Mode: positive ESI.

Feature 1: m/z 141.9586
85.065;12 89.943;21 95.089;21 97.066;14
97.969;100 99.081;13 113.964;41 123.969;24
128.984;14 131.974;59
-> Reads as inorganic or metal-containing ion. Observed at 42 s.

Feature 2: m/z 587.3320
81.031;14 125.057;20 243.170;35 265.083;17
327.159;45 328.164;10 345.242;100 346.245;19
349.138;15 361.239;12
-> Tentative composition C35H48NaO6+. Observed at 80 s.
Peaks:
  361.239 C22H33O4+
  327.159 C20H23O4+
  265.083 C15H14NaO3+
  125.057 C5H10NaO2+
  81.031 C3H6NaO+

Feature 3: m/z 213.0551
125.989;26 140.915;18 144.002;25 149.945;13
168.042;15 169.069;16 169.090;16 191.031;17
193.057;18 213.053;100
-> Not annotated. Observed at 105 s.

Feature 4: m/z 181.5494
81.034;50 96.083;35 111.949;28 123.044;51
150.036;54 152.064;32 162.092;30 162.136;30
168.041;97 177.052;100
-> Not annotated. Observed at 367 s.

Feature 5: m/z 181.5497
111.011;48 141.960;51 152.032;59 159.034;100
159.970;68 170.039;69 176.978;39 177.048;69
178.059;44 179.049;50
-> Not annotated. Observed at 200 s.

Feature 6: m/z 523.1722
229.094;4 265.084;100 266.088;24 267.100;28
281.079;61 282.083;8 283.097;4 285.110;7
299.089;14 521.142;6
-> Tentative formulas, best first: C22H32N2NaO9S+, score 0.14. Observed at 264 s.

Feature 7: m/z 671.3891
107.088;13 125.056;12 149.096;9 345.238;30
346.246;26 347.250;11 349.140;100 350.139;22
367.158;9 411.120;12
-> Tentative composition C38H51N6O5+. This scan alone may not settle the call. Observed at 415 s.
Peaks:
  411.120 C24H17N3O4+•
  349.140 C18H17N6O2+
  346.246 C15H32N5O4+
  345.238 C17H33N2O5+
  149.096 C10H13O+
  125.056 C2H9N2O4+

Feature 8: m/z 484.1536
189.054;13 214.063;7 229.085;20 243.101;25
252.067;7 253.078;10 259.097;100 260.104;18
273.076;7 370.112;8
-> Tentative formulas, best first: C24H26N3O6S+, score 0.15. Observed at 176 s.

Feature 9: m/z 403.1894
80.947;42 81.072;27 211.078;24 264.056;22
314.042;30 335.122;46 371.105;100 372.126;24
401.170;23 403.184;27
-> Tentative composition C24H28NaO4+. Another ion of the same compound would help confirm this. Much of the strong signal is not assigned to this ion. Observed at 343 s.

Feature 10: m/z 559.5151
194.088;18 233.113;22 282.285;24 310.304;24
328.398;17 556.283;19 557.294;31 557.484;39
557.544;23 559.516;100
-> Tentative composition C34H68N2NaO2+. Another ion of the same compound would help confirm this. Much of the strong signal is not assigned to this ion. Observed at 779 s.

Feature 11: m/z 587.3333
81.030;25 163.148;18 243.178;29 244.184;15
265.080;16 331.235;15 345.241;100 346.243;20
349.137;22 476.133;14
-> Small ions: 163.148 C12H19+. Observed at 467 s.

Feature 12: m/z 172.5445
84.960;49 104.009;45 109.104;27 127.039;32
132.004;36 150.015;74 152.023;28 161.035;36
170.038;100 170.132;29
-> No annotation. Observed at 342 s.

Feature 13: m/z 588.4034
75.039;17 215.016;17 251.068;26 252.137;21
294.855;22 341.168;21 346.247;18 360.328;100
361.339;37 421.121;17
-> Tentative composition C36H55NNaO4+. Another ion of the same compound would help confirm this. Much of the strong signal is not assigned to this ion. Observed at 678 s.

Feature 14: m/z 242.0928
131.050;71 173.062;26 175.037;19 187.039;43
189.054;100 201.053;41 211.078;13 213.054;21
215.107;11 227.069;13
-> Tentative formulas, best first: C13H12N3O2+, score 0.83. If right, neutral C13H11N3O2, [M+H]+. Observed at 673 s.

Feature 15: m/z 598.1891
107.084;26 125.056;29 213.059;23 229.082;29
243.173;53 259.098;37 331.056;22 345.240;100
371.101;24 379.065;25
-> Tentative formulas, best first: C25H32N3O14+, score 0.18. Observed at 131 s.

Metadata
Organism: Citrus sinensis
Mass spectrometer: maXis 4G
Preparation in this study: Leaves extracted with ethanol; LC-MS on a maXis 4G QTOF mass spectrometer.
Method: maXis 4G LC-MS
Material: leaf
Extract: ethanol
Data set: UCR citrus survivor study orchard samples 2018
